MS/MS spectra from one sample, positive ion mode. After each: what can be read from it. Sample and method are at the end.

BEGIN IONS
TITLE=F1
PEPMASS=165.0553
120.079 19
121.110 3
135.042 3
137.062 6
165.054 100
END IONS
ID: Ion formula C9H9O3+; adduct and structure open. This scan alone may not settle the call. Eluted at 47 s.

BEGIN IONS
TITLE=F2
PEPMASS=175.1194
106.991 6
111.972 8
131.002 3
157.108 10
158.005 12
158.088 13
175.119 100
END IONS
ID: Best ion formula, uncertain: C6H15N4O2+. This scan alone may not settle the call. Eluted at 49 s.

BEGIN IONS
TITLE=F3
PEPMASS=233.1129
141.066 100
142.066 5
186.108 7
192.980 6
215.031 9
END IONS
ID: Best ion formula, uncertain: C9H17N2O5+. Estimated probability 0.51. Eluted at 50 s.
Assigned peaks: 141.066 C6H9N2O2+

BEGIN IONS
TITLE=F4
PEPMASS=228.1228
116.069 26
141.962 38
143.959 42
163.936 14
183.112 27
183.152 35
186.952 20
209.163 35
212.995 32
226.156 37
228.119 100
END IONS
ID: Best ion formula, uncertain: C9H19NNaO4+. This ion alone may not settle the call. Some main peaks are unassigned, so the spectrum may be mixed. Eluted at 53 s.

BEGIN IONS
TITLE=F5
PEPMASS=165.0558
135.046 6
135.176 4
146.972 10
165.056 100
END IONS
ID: Best ion formula, uncertain: C9H9O3+. This scan alone may not settle the call. Eluted at 54 s.

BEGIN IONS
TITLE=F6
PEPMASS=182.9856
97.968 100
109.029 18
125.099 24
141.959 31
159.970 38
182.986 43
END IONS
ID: Likely inorganic or metal-containing ion. This scan alone may not settle the call. Estimated probability 0.76. Eluted at 54 s.

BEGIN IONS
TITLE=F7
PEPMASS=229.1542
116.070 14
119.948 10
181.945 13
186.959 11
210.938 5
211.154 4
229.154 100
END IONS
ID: Best ion formula, uncertain: C11H21N2O3+. This scan alone may not settle the call. Eluted at 56 s.

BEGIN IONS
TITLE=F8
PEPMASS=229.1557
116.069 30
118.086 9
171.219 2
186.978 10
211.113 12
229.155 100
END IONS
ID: Ion C11H21N2O3+, likely [M+H]+ of C11H20N2O3; structure open. Class: Carboxylic acids and derivatives. This scan alone may not settle the call. Estimated probability 0.89. Eluted at 57 s.
Assigned peaks: 116.069 C5H10NO2+; 118.086 C5H12NO2+; 229.155 precursor

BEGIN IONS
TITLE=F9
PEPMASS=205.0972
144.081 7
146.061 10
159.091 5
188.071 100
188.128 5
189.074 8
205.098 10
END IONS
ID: Likely Tryptophan, NC(Cc1c[nH]c2ccccc12)C(=O)O (C11H12N2O2, [M+H]+). Estimated probability 0.77. Eluted at 63 s.
Assigned peaks: 144.081 C10H10N+; 146.061 C9H8NO+; 159.091 C10H11N2+ tryptophan immonium; 188.071 C11H10NO2+; 205.098 precursor
Chance of each structure for C11H12N2O2 [M+H]+: Tryptophan, NC(Cc1c[nH]c2ccccc12)C(=O)O: 77%; other: 23%

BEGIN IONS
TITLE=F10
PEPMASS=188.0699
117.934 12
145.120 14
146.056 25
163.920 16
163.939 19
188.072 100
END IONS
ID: Ion formula C11H10NO2+; adduct and structure open. This scan alone may not settle the call. Eluted at 63 s.

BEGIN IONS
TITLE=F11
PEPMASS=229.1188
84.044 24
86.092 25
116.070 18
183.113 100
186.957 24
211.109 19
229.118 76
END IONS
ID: Tentatively Pyroglutamylvaline, CC(C)C(NC(=O)C1CCC(=O)N1)C(=O)O or a related isomer (C10H16N2O4, [M+H]+). Estimated probability 0.66. Eluted at 64 s.
Assigned peaks: 84.044 C4H6NO+; 116.070 C5H10NO2+; 183.113 C9H15N2O2+; 211.109 C10H15N2O3+; 229.118 precursor
Chance of each structure for C10H16N2O4 [M+H]+: Pyroglutamylvaline, CC(C)C(NC(=O)C1CCC(=O)N1)C(=O)O: 37%; other: 63%

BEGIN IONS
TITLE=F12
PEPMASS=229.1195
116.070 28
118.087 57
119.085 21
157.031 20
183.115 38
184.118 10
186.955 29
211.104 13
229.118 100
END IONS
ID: Ion formula C10H17N2O4+; adduct and structure open. This scan alone may not settle the call. Eluted at 66 s.

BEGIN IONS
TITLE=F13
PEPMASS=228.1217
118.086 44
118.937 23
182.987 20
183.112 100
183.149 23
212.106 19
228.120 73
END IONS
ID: Best ion formula, uncertain: C9H19NNaO4+. This ion alone may not settle the call. Eluted at 67 s.

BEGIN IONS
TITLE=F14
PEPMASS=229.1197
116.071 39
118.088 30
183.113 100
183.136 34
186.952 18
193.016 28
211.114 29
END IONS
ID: Ion C10H17N2O4+, likely [M+H]+ of C10H16N2O4; structure open. Estimated probability 0.85. Eluted at 68 s.
Assigned peaks: 116.071 C5H10NO2+; 118.088 C5H12NO2+; 183.113 C9H15N2O2+
Chance of each structure for C10H16N2O4 [M+H]+: Pyroglutamylvaline, CC(C)C(NC(=O)C1CCC(=O)N1)C(=O)O: 29%; 3-(3,6-dioxo-5-propan-2-ylpiperazin-2-yl)propanoic acid, CC(C)C1NC(=O)C(CCC(=O)O)NC1=O: 11%; other: 60%

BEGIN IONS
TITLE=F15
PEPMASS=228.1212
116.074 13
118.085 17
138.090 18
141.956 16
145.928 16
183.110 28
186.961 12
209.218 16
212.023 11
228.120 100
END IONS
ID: Ion formula C9H19NNaO4+; adduct and structure open. This ion alone may not settle the call. Eluted at 69 s.

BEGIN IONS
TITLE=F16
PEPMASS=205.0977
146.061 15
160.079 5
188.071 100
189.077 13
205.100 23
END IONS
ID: Likely Tryptophan, NC(Cc1c[nH]c2ccccc12)C(=O)O (C11H12N2O2, [M+H]+). Estimated probability 0.81. Eluted at 78 s.
Assigned peaks: 146.061 C9H8NO+; 188.071 C11H10NO2+
Chance of each structure for C11H12N2O2 [M+H]+: Tryptophan, NC(Cc1c[nH]c2ccccc12)C(=O)O: 81%; other: 19%

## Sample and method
Species: Homo sapiens
Mass spectrometer: maXis
Preparation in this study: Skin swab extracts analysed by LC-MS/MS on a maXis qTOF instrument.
Material: skin swab extract
Title: skin swabs
Tags: skin swabs, lesions
